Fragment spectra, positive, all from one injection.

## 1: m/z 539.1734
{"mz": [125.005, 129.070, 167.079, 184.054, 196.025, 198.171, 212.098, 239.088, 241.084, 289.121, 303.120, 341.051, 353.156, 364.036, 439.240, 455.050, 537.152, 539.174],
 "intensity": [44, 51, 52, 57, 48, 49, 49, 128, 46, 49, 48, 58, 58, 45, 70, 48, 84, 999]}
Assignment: Fragments with one fitting formula: 129.070 C10H9+. Formula: undetermined. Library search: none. RT 144 s.

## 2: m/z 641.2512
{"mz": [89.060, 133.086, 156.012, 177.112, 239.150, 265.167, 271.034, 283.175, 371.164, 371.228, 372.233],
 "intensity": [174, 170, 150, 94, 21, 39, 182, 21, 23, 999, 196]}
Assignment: Fragments with one fitting formula: 89.060 C4H9O2+. Formula: undetermined. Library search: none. RT 149 s.

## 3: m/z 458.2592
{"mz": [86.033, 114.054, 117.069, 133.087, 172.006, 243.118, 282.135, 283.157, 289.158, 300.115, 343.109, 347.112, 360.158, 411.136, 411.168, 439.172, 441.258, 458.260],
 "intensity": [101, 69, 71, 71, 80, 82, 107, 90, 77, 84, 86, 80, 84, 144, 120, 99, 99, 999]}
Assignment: Tentative composition C19H40NO11+. The call may need more than this one scan. RT 133 s.

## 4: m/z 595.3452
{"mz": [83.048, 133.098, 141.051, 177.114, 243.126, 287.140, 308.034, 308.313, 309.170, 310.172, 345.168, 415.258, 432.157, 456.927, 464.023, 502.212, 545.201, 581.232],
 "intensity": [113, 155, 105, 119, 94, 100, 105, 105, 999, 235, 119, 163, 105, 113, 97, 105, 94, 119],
 "ion": ["C3H8NaO+", "", "C5H10NaO3+", "", "", "", "", "", "C17H25O5+", "", "C18H26NaO5+", "", "", "", "", "", "", ""]}
Assignment: Tentative composition C30H52NaO10+. A better scan would help confirm this. RT 146 s.

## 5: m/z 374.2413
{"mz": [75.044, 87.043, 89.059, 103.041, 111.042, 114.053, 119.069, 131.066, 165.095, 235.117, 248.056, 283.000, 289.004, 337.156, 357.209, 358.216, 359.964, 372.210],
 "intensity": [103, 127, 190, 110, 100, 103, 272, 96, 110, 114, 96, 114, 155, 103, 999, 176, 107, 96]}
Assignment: Fragments with one fitting formula: 119.069 C5H11O3+, 89.059 C4H9O2+, 75.044 C3H7O2+. Formula: undetermined. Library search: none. RT 135 s.

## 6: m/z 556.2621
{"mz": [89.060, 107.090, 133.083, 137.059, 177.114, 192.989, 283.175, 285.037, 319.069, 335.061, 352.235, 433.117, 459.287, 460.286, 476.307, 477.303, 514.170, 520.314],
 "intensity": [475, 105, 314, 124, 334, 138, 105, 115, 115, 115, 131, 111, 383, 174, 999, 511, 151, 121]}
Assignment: Neutral losses: SO3 to 476.307. Fragments with one fitting formula: 89.060 C4H9O2+. Formula: undetermined. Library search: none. RT 151 s.

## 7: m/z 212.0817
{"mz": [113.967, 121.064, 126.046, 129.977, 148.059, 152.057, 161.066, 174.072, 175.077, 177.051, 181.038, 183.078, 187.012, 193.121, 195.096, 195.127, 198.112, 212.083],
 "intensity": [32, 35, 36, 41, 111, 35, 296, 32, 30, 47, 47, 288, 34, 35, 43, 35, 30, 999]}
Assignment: Tentative composition C12H10N3O+. A better scan would help confirm this. RT 150 s.

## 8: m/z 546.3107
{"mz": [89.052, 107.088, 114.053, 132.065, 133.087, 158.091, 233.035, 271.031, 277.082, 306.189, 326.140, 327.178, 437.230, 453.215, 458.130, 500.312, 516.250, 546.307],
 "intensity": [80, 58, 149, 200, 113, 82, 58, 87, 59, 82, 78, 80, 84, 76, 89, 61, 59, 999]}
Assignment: Fragments with one fitting formula: 132.065 C5H10NO3+. Formula: undetermined. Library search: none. RT 147 s.

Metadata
Source: Homo sapiens
Mass spectrometer: maXis impact HD
This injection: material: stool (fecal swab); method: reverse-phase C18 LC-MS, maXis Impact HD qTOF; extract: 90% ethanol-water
Data set: American Gut Phase 1 - Metabolomics
MassIVE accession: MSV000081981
